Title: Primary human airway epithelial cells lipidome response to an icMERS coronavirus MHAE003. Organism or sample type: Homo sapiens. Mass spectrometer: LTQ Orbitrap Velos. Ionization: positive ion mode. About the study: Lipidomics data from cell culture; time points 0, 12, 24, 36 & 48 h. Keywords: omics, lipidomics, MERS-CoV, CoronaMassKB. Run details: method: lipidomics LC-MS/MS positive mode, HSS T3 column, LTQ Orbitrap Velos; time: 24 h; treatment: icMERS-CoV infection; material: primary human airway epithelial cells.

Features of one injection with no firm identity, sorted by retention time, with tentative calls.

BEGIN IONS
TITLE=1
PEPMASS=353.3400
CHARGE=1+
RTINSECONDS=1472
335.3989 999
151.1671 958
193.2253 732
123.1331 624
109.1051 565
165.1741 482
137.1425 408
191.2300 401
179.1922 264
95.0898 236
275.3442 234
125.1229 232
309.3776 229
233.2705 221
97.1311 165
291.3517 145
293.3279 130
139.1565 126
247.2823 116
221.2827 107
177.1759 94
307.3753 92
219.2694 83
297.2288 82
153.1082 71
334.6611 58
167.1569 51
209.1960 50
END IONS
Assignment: Composition C23H45O2+; not identified further. This scan alone may not settle the call. Much of the strong signal is not assigned to this ion.

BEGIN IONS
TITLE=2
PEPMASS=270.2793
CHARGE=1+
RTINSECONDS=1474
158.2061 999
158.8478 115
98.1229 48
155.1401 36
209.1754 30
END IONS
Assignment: Ion formula probably C17H36NO+. This scan alone may not settle the call. Much of the strong signal is not assigned to this ion.

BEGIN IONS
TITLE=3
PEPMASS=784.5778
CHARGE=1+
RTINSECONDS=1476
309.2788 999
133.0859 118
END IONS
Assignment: Likely formula C40H78O13 ([M+NH4]+, ion C40H82NO13+). (p = 0.83).
Peaks:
  309.2788 C20H37O2+
  133.0859 C6H13O3+
Chance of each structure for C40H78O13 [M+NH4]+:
  CCCCCCCCC=CCCCCCCCC(=O)OCCOCCOCCOCCOCCOCCOCCOCCOCCOCCOCCO (in silico), p=0.18
  other, p=0.82

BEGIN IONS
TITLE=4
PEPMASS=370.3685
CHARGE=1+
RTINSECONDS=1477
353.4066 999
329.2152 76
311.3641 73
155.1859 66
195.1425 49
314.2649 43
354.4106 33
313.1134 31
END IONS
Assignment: Ion formula probably C23H48NO2+. This scan alone may not settle the call. Much of the strong signal is not assigned to this ion.

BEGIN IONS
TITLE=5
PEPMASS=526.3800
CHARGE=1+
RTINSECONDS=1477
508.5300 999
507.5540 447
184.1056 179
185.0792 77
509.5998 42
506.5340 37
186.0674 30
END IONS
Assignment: Ion formula probably C26H55NO7P+. What was isolated is the M+2 isotope of that ion.

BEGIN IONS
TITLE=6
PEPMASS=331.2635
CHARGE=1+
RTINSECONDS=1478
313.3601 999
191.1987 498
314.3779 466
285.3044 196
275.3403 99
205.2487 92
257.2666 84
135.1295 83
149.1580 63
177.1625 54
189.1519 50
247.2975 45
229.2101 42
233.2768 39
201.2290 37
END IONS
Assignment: Ion formula probably C22H35O2+. This scan alone may not settle the call. Much of the strong signal is not assigned to this ion.

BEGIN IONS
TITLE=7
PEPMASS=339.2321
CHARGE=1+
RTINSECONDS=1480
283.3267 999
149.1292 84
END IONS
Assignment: Composition C23H31O2+; not identified further. This scan alone may not settle the call. Much of the strong signal is not assigned to this ion.

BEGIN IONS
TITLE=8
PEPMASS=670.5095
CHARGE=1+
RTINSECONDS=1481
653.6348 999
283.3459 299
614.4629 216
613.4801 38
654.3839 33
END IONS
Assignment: Reads as inorganic or metal-containing ion. This scan alone may not settle the call. (p = 0.78)

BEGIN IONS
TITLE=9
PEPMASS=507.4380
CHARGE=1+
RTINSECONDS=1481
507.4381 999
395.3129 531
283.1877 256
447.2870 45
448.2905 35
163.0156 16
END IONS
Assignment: Tentative formulas, best first: C30H60NaO4+ (score 0.11, explains 79%). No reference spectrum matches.

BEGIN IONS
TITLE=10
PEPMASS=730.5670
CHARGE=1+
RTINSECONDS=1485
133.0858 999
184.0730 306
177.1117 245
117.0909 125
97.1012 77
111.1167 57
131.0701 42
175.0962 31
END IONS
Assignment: Fragments with one fitting formula: 111.1167 C8H15+, 97.1012 C7H13+. No confident formula. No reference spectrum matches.

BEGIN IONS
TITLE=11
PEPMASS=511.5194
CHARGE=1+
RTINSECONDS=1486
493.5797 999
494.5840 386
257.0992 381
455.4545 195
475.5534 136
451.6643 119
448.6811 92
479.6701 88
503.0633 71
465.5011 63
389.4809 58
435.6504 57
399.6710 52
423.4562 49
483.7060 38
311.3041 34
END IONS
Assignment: Ion formula probably C32H67N2O2+. This scan alone may not settle the call. Much of the strong signal is not assigned to this ion.

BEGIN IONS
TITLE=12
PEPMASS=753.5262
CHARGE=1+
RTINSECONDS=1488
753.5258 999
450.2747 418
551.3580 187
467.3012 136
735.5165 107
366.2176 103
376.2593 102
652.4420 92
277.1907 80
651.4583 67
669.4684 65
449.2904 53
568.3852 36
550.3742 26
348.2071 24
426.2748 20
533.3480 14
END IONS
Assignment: Losses from the precursor: H2O to 735.5165. Tentative formulas, best first: C41H73N2O10+ (score 0.11, explains 100%). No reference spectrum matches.

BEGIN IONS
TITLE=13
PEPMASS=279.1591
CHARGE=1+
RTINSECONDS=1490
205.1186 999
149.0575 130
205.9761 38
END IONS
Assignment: Ion formula probably C16H23O4+. Much of the strong signal is not assigned to this ion.

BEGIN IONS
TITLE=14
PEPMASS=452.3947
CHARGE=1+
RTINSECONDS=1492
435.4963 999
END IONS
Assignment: Ion formula probably C24H54NO6+. This scan alone may not settle the call. Much of the strong signal is not assigned to this ion.

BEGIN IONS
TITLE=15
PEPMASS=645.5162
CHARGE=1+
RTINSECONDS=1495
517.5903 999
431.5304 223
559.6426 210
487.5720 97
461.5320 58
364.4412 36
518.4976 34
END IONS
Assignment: Reads as inorganic or metal-containing ion. This scan alone may not settle the call. (p = 0.70)

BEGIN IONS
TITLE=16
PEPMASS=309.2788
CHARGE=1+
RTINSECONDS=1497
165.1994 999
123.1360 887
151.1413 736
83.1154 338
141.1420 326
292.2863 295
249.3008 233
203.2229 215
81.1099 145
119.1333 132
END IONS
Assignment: Ion formula probably C20H37O2+. Much of the strong signal is not assigned to this ion.

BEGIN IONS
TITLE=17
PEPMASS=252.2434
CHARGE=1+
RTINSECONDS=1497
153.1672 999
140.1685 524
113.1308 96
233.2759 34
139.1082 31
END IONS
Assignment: Composition C15H30N3+; not identified further. This scan alone may not settle the call. Much of the strong signal is not assigned to this ion.

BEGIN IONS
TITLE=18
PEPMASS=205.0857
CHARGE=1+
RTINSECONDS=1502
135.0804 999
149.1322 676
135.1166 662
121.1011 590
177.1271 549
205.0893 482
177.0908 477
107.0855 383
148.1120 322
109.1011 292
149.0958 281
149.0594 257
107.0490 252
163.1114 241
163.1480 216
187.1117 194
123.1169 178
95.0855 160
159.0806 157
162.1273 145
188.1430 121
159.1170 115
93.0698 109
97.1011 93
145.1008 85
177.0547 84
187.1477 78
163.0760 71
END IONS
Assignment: Composition C12H13O3+; not identified further.

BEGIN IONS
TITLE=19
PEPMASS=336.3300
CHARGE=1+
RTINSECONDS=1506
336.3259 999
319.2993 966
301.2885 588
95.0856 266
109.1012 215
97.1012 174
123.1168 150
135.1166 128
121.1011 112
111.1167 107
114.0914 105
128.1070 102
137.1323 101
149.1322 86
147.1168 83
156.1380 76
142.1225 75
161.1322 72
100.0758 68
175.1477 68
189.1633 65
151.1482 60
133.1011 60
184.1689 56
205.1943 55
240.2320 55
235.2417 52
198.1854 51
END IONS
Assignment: Fragments with one fitting formula: 135.1166 C10H15+, 133.1011 C10H13+, 123.1168 C9H15+, 121.1011 C9H13+, 111.1167 C8H15+, 109.1012 C8H13+, 97.1012 C7H13+, 95.0856 C7H11+. No confident formula. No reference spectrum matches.
